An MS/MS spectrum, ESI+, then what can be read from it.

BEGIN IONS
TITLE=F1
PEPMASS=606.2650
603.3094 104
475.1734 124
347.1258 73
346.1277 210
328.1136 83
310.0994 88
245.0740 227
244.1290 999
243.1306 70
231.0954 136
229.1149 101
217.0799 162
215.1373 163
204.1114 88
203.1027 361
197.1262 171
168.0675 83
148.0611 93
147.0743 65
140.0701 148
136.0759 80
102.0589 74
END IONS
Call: Likely formula C24H39N5O13 ([M+H]+, ion C24H40N5O13+). This scan alone may not settle the call. Observed at 148 s.
Peak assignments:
  136.0759 C8H10NO+
  140.0701 C7H10NO2+
  203.1027 C8H15N2O4+
  229.1149 C5H17N4O6+
  243.1306 C6H19N4O6+
  244.1290 C10H18N3O4+
  346.1277 C13H20N3O8+
  347.1258 C10H23N2O11+
  475.1734 C23H27N2O9+

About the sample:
Mass spectrometer: maXis
Setting: bioreactor
Time: 0 h
Treatment: Glycocholic acid
Project: Bile Acid Bioreactor Samples
Tags: Bile Acids
Accession: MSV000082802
